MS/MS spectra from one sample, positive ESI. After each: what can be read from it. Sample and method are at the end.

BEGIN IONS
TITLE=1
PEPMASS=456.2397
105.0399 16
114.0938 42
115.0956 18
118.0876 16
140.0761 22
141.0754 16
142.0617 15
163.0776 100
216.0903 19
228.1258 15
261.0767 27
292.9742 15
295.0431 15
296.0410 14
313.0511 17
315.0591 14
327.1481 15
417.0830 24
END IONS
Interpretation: Small ions: 118.0876 C5H12NO2+, 114.0938 C6H12NO+. It comes off at 75 s.

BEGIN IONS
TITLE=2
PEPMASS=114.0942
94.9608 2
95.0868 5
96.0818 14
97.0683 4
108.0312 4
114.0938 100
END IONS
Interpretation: Mass differences fit NH3 to 97.0683. It comes off at 123 s.

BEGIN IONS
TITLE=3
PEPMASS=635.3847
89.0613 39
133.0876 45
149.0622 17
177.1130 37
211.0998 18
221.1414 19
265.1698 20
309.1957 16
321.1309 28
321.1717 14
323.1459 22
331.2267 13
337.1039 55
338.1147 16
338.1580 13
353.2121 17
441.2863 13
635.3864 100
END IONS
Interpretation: Tentative composition C28H59O15+. It comes off at 182 s.

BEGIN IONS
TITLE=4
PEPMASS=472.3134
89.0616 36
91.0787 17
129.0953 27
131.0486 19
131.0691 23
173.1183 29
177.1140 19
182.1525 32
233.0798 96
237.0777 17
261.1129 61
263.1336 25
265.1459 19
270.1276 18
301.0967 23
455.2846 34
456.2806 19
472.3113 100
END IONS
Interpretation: Mass differences fit NH3 to 455.2846. Small ions: 89.0616 C4H9O2+. It comes off at 200 s.

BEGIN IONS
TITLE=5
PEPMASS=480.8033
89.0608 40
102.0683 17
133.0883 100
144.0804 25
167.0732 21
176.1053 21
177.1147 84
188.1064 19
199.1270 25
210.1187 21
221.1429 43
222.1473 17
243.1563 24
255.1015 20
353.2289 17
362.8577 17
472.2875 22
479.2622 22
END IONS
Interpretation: Small ions: 89.0608 C4H9O2+. It comes off at 206 s.

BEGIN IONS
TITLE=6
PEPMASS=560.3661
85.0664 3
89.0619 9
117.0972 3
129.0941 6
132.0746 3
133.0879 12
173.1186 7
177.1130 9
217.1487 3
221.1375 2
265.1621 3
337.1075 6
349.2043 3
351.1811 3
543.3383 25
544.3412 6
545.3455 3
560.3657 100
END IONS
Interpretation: Mass differences fit NH3 to 543.3383. Small ions: 89.0619 C4H9O2+. It comes off at 208 s.

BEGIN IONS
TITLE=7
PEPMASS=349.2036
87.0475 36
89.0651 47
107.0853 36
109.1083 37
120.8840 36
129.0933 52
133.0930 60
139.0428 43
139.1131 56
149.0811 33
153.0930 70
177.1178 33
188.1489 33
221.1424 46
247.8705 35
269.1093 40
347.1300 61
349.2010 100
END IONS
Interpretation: Tentative composition C20H29O5+. Much of the strong signal is not assigned to this ion. It comes off at 220 s.

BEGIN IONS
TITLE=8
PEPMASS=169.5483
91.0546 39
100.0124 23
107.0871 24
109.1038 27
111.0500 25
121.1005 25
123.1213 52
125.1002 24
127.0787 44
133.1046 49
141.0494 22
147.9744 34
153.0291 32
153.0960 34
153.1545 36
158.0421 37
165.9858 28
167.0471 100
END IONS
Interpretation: No annotation. It comes off at 226 s.

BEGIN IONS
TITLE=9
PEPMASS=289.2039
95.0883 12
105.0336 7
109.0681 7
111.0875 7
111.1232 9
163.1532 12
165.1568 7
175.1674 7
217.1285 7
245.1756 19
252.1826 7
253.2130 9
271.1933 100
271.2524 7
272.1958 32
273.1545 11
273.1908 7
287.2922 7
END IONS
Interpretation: Mass differences fit H2O to 271.1933. It comes off at 280 s.

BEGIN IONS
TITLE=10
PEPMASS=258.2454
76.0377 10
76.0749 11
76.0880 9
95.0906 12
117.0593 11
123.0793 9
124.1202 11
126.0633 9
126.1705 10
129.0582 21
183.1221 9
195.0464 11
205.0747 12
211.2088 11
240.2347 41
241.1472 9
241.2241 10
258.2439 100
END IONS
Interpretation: Tentative composition C15H32NO2+. It comes off at 335 s.

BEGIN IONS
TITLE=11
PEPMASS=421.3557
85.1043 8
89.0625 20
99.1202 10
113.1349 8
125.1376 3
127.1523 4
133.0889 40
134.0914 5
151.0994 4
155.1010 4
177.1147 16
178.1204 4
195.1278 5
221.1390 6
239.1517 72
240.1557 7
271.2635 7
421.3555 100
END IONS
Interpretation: Tentative composition C23H49O6+. This ion alone may not settle the call. It comes off at 398 s.
Fragment ions: 113.1349 = C8H17+; 151.0994 = C6H15O4+; 239.1517 = C10H23O6+; 271.2635 = C17H35O2+; 421.3555 = C23H49O6+ precursor

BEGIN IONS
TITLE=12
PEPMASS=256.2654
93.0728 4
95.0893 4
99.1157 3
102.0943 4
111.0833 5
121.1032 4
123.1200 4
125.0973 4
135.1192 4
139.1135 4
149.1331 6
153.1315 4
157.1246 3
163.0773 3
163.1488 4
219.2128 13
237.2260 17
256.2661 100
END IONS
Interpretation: Tentative composition C16H34NO+. The call may need more than this one scan. It comes off at 431 s.

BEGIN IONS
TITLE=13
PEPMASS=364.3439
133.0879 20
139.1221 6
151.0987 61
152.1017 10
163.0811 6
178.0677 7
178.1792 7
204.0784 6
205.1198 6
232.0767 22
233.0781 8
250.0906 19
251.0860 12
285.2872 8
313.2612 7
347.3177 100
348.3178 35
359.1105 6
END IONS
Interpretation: [M+NH4]+ of C20H42O4; a weak lead is 2-[2-(2-tetradecoxyethoxy)ethoxy]ethanol, CCCCCCCCCCCCCCOCCOCCOCCO or something close to it. This scan alone may not settle the call. It comes off at 447 s.
Fragment ions: 151.0987 = C6H15O4+; 347.3177 = C20H43O4+ (loss of NH3)
Structure candidates for C20H42O4 [M+NH4]+, most likely first: 2-[2-(2-tetradecoxyethoxy)ethoxy]ethanol, CCCCCCCCCCCCCCOCCOCCOCCO (65%); not listed (35%)

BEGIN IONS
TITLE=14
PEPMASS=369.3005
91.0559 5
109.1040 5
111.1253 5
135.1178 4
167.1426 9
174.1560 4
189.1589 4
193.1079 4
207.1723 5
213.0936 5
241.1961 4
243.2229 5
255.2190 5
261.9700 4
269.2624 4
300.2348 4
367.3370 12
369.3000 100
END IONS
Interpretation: The ion is C20H42NaO4+. This ion alone may not settle the call. It comes off at 448 s.

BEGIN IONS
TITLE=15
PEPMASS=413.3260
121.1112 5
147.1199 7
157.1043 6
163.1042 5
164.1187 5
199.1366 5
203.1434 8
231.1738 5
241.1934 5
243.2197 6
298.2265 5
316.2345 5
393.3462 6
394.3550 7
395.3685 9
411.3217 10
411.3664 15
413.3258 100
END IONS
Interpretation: Tentative composition C22H46NaO5+. This ion alone may not settle the call. It comes off at 450 s.

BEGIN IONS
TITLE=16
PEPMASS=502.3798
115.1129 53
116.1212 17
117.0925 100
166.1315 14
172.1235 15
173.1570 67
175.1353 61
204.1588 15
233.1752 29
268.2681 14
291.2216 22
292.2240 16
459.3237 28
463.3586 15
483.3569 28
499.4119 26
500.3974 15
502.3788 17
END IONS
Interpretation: No confident match or formula. It comes off at 492 s.

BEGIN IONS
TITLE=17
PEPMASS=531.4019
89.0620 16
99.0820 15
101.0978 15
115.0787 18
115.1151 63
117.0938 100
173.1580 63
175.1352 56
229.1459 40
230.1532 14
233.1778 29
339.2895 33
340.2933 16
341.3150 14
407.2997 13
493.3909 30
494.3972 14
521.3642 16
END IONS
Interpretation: Small ions: 89.0620 C4H9O2+. It comes off at 504 s.

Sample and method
Organism: Homo sapiens
Acquired on: maXis
Preparation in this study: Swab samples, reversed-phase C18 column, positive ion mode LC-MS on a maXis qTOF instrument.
Method: C18 column, positive mode, maXis
Material: skin swab, hand
Project: Surferbiome Morocco
